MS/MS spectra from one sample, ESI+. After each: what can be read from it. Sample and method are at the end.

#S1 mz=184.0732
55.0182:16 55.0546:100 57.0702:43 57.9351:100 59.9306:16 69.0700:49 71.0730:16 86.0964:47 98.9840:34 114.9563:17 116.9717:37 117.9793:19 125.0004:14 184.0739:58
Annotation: Ion formula C5H15NO4P+; adduct and structure open. This scan alone may not settle the call. (p = 0.96). RT = 15.1 min.
Peak formulas, by exact mass: 55.0182 C3H3O+; 55.0546 C4H7+; 57.0702 C4H9+; 69.0700 C5H9+; 86.0964 C5H12N+ (H3PO4 lost); 98.9840 H4O4P+ (C5H11N lost); 125.0004 C2H6O4P+ (C3H9N lost); 184.0739 C5H15NO4P+ precursor
Possible structures (probability): Phosphocholine, C[N+](C)(C)CCOP(=O)([O-])O as [M]+: 9%; trimethyl(1-phosphonooxyethyl)azanium, CC(OP(=O)(O)O)[N+](C)(C)C as [M]+: 4%; none of these: 87%

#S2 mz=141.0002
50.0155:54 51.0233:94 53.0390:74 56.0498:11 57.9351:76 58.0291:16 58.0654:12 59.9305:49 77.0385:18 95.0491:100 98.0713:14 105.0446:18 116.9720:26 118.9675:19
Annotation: Ion formula C6H5O2S+; adduct and structure open. Some main peaks are unassigned, so the spectrum may be mixed. RT = 15.2 min

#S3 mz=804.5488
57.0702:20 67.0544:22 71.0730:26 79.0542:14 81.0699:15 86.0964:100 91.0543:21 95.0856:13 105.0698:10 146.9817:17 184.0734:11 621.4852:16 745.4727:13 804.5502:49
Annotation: Small ions: 105.0698 C8H9+, 95.0856 C7H11+, 91.0543 C7H7+, 86.0964 C5H12N+, 81.0699 C6H9+, 79.0542 C6H7+, 67.0544 C5H7+, 57.0702 C4H9+. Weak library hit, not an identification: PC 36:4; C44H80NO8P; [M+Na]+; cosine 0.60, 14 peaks. RT = 15.3 min

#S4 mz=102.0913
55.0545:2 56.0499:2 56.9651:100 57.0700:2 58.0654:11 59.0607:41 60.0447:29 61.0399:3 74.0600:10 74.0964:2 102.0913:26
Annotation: Ion formula C5H12NO+; adduct and structure open. Some main peaks are unassigned, so the spectrum may be mixed. RT = 15.2 min

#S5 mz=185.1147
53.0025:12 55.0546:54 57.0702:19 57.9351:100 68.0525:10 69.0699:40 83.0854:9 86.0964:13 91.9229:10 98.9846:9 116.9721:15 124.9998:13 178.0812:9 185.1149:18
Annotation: Small ions: 57.0702 C4H9+. RT = 15.0 min

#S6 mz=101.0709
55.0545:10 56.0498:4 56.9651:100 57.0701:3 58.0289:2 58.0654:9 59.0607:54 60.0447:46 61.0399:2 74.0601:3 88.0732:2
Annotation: Ion formula C4H9N2O+; adduct and structure open. (p = 0.95). RT = 15.2 min.
Peak formulas, by exact mass: 58.0654 C3H8N+ (HNCO lost); 59.0607 C2H7N2+ (C2H2O lost); 60.0447 C2H6NO+ (C2H3N lost)

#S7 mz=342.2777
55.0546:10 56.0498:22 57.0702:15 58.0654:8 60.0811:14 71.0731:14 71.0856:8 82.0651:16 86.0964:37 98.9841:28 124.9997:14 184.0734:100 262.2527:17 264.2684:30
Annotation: Small ions: 86.0964 C5H12N+, 82.0651 C5H8N+, 71.0856 C5H11+, 60.0811 C3H10N+, 58.0654 C3H8N+, 57.0702 C4H9+, 56.0498 C3H6N+, 55.0546 C4H7+. RT = 15.1 min

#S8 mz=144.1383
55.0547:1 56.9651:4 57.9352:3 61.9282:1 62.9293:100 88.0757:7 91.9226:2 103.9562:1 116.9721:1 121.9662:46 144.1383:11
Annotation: Best ion formula, uncertain: C8H18NO+. This spectrum alone may not be enough to confirm it. Some main peaks are unassigned, so the spectrum may be mixed. RT = 15.0 min

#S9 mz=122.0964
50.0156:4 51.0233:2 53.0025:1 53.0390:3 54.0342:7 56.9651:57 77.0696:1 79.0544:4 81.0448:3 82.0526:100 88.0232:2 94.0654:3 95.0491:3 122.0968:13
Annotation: Ion formula C8H12N+; adduct and structure open. Some main peaks are unassigned, so the spectrum may be mixed. RT = 15.1 min

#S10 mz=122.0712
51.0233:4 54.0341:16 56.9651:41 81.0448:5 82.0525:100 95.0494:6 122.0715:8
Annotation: C6H8N3+; most likely C6H7N3 as [M+H]+. No structure assigned. (p = 0.75). RT = 15.1 min.
Peak formulas, by exact mass: 54.0341 C3H4N+ (C3H4N2 lost); 81.0448 C4H5N2+ (C2H3N lost); 122.0715 C6H8N3+ precursor

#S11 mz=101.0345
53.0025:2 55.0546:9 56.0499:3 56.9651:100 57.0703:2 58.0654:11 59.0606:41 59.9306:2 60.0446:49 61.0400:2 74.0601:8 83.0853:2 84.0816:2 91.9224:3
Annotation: Best ion formula, uncertain: C3H5N2O2+. Some main peaks are unassigned, so the spectrum may be mixed. RT = 15.2 min

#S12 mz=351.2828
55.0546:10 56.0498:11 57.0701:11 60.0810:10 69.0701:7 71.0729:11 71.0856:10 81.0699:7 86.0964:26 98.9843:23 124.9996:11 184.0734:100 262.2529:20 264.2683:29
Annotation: Small ions: 86.0964 C5H12N+, 81.0699 C6H9+, 71.0856 C5H11+, 69.0701 C5H9+, 60.0810 C3H10N+, 57.0701 C4H9+, 56.0498 C3H6N+, 55.0546 C4H7+. RT = 15.2 min

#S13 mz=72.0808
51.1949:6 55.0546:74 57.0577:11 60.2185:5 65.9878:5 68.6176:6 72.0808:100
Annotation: Ion formula C4H10N+; adduct and structure open. (p = 1.00). RT = 15.2 min.
Peak formulas, by exact mass: 55.0546 C4H7+ (NH3 lost); 72.0808 C4H10N+ precursor

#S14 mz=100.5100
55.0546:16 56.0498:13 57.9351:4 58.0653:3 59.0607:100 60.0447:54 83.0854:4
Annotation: Unassigned. RT = 15.1 min

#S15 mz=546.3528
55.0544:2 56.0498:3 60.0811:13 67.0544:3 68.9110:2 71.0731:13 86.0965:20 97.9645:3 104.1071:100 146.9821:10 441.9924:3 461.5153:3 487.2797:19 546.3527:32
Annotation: C26H54NNaO7P+; most likely C26H54NO7P as [M+Na]+. No structure assigned. (p = 0.99). RT = 15.2 min.
Peak formulas, by exact mass: 60.0811 C3H10N+; 86.0965 C5H12N+; 104.1071 C5H14NO+; 146.9821 C2H5NaO4P+; 487.2797 C23H45NaO7P+ (C3H9N lost); 546.3527 C26H54NNaO7P+ precursor

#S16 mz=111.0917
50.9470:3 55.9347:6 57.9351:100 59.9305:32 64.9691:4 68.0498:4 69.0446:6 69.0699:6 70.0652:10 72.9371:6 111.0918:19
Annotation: Likely inorganic or metal-containing ion. (p = 0.80). RT = 15.3 min

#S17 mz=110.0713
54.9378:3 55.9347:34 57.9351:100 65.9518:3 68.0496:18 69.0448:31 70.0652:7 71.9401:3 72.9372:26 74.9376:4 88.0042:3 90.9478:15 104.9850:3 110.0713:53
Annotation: Likely inorganic or metal-containing ion. (p = 0.80). RT = 15.2 min

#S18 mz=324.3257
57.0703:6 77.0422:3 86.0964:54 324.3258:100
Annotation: A weak lead: FA 16:0 amide of piperidine, C21H41NO, [M+H]+. (p = 0.53). RT = 15.2 min.
Peak formulas, by exact mass: 57.0703 C4H9+; 86.0964 C5H12N+; 324.3258 C21H42NO+ precursor

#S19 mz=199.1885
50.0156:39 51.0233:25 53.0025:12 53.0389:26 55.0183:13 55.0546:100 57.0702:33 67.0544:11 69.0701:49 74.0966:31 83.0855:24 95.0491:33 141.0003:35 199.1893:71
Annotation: C12H24NO+; most likely C12H23NO as [M+H]+. No structure assigned. The selected precursor is its M+1 isotope peak. (p = 0.92). RT = 15.0 min

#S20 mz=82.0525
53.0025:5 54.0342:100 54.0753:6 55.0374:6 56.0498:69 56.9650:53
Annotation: Small ions: 54.0342 C3H4N+. RT = 15.0 min

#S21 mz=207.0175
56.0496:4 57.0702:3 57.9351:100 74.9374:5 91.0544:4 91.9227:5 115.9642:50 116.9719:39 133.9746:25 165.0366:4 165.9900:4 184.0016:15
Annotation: Likely inorganic or metal-containing ion. (p = 0.80). RT = 15.1 min

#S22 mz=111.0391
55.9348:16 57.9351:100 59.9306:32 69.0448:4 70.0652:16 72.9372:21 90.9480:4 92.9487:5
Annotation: Likely inorganic or metal-containing ion. (p = 0.80). RT = 15.1 min

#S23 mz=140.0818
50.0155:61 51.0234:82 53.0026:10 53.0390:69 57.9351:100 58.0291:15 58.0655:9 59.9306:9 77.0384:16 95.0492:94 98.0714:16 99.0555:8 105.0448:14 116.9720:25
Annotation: Ion formula C6H10N3O+; adduct and structure open. (p = 0.99). RT = 15.2 min.
Peak formulas, by exact mass: 50.0155 C4H2+•; 51.0234 C4H3+ (C2H7N3O lost); 53.0026 C3HO+ (C3H9N3 lost); 53.0390 C4H5+ (C2H5N3O lost); 58.0291 C2H4NO+ (C4H6N2 lost); 58.0655 C3H8N+ (C3H2N2O lost); 98.0714 C4H8N3+ (C2H2O lost); 99.0555 C4H7N2O+ (C2H3N lost); 105.0448 C6H5N2+ (H2O + NH3 lost)

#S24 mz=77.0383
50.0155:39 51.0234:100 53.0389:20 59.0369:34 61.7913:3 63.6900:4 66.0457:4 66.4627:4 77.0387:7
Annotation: Ion formula C6H5+; adduct and structure open. Possibly formed in the source. (p = 0.97). RT = 15.0 min.
Peak formulas, by exact mass: 50.0155 C4H2+•; 51.0234 C4H3+ (C2H2 lost); 77.0387 C6H5+ precursor

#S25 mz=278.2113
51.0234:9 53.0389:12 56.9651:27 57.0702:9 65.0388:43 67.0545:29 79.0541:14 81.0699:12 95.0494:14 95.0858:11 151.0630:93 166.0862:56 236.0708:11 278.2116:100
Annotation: [M+H]+ of C17H27NO2, probably 2-Ethylhexyl 4-(dimethylamino)benzoate, CCCCC(CC)COC(=O)c1ccc(N(C)C)cc1. (p = 0.90). RT = 15.0 min.
Peak formulas, by exact mass: 51.0234 C4H3+; 53.0389 C4H5+; 57.0702 C4H9+ from *CCCC; 65.0388 C5H5+; 67.0545 C5H7+; 79.0541 C6H7+; 81.0699 C6H9+; 95.0494 C6H7O+; 95.0858 C7H11+; 151.0630 C8H9NO2+•; 166.0862 C9H12NO2+ from *OC(=O)c1ccc(N(C)C)cc1; 278.2116 C17H28NO2+ precursor
Possible structures for C17H27NO2 [M+H]+ (probability): 2-Ethylhexyl 4-(dimethylamino)benzoate, CCCCC(CC)COC(=O)c1ccc(N(C)C)cc1: 90%; none of these: 10%

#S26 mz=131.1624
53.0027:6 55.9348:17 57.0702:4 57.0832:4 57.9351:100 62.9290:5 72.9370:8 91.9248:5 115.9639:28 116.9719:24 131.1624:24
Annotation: Likely inorganic or metal-containing ion. (p = 0.80). RT = 15.1 min

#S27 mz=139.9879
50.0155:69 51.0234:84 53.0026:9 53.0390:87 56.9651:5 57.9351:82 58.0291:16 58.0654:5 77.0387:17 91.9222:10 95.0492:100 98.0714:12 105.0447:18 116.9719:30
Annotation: Not annotated. RT = 15.1 min

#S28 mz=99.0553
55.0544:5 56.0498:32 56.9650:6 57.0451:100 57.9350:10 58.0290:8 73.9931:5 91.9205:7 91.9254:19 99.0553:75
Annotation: C4H7N2O+; most likely C4H6N2O as [M+H]+. No structure assigned. (p = 0.89). RT = 15.3 min.
Peak formulas, by exact mass: 56.0498 C3H6N+ (HNCO lost); 57.0451 C2H5N2+ (C2H2O lost); 58.0290 C2H4NO+ (C2H3N lost); 99.0553 C4H7N2O+ precursor
Possible structures (probability): N-cyano-N-methylacetamide, CC(=O)N(C)C#N as [M+H]+: 6%; CC(=O)NNC(C)=O as [M+H-H2O]+: 6%; none of these: 88%

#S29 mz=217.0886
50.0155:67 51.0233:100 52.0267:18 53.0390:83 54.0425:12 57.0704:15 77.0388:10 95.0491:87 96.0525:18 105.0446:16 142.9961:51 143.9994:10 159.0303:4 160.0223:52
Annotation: Small ions: 95.0491 C6H7O+, 57.0704 C4H9+, 53.0390 C4H5+, 51.0233 C4H3+. Formula candidates: C10H17O3S+ (score 0.20, explains 53%). RT = 15.2 min

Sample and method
Sample origin: Homo sapiens
MS platform: Q Exactive
Material: plasma
Clinical group: first episode psychosis
Data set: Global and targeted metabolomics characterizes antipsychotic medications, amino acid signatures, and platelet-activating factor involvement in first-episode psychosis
